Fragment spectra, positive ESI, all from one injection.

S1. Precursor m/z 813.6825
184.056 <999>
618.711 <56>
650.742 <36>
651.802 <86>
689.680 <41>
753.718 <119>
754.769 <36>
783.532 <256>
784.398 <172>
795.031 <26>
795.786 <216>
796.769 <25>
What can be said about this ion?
Ion formula probably C47H94N2O6P+. A better scan would help confirm this. Much of the strong signal is not assigned to this ion. Retention time: 1427 s.

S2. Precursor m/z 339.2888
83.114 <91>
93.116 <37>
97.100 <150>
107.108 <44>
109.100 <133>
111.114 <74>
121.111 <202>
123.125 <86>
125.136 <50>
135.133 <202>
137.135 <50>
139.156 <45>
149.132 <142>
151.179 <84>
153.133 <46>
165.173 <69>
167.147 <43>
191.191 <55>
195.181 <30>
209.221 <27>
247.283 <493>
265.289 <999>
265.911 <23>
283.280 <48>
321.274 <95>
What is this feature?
Composition C21H39O3+; not identified further. Possibly formed in the source. Retention time: 1400 s.

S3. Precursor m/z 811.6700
146.982 <140> C2H5NaO4P+
184.074 <194>
606.619 <35>
627.590 <37>
628.601 <753>
751.580 <39>
752.595 <999> C42H84NNaO6P+ (C3H9N lost)
811.669 <205> C45H93N2NaO6P+ (precursor)
Annotation?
Likely the lipid SM 40:0;O2 (C45H93N2O6P, [M+Na]+). Retention time: 1419 s.

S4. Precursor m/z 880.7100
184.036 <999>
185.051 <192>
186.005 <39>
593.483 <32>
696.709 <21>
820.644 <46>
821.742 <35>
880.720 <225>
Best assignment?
Ion formula probably C52H97NO7P+. What was isolated is the M+2 isotope of that ion. Retention time: 1433 s.

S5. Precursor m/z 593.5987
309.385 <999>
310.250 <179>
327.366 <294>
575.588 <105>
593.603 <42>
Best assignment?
Ion formula probably C38H77N2O2+. A better scan would help confirm this. Much of the strong signal is not assigned to this ion. Retention time: 1435 s.

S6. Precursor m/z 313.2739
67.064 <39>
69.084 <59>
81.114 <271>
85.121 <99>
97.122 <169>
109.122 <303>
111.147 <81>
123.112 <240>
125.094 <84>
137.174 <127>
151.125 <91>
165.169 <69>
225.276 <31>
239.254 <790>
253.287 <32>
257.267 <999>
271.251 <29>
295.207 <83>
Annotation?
Composition C19H37O3+; not identified further. A better scan would help confirm this. Retention time: 1397 s.

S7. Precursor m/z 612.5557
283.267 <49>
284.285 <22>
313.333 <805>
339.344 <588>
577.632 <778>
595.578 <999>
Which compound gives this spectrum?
Ion formula probably C37H74NO5+. Retention time: 1397 s.

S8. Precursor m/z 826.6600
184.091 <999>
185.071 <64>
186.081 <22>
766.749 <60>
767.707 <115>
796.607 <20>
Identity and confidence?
Ion formula probably C48H91NO7P+. What was isolated is the M+2 isotope of that ion. Retention time: 1382 s.

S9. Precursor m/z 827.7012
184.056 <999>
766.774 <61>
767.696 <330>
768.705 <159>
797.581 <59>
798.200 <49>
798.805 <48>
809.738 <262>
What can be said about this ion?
Ion formula probably C48H96N2O6P+. A better scan would help confirm this. Much of the strong signal is not assigned to this ion. Retention time: 1424 s.

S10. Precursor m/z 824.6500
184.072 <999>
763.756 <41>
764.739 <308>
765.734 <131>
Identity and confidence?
Ion formula probably C48H91NO7P+. Retention time: 1375 s.

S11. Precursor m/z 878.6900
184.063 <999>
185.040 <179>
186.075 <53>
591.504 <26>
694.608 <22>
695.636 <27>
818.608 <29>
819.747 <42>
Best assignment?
Ion formula probably C52H95NO7P+. What was isolated is the M+2 isotope of that ion. Retention time: 1385 s.

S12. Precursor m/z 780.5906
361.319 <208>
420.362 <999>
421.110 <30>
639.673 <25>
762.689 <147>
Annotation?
A weak lead: PE 40:3, C45H84NO8P, [M+H-H2O]+. Retention time: 1384 s.

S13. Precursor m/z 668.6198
283.268 <823>
283.936 <22>
311.295 <999> C20H39O2+
312.310 <43>
386.386 <24>
649.810 <37>
650.701 <137>
What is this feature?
Ion formula probably C41H82NO5+. Retention time: 1429 s.

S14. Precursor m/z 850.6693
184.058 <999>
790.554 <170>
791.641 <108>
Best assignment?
Ion formula probably C50H93NO7P+. A better scan would help confirm this. Retention time: 1381 s.

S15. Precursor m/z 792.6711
252.270 <125> C17H34N+
264.269 <999> C18H34N+
265.273 <85>
282.280 <121> C18H36NO+
612.610 <20>
614.626 <44> C42H80NO+
630.621 <21>
What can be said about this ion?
Likely the lipid HexCer 42:2;O2 (C48H91NO8, [M+H-H2O]+). Retention time: 1408 s.

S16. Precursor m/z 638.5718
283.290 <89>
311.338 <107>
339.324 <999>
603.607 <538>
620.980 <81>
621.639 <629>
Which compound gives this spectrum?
Composition C39H76NO5+; not identified further. A better scan would help confirm this. Much of the strong signal is not assigned to this ion. Retention time: 1401 s.

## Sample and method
Acquired on: LTQ Velos ETD
Preparation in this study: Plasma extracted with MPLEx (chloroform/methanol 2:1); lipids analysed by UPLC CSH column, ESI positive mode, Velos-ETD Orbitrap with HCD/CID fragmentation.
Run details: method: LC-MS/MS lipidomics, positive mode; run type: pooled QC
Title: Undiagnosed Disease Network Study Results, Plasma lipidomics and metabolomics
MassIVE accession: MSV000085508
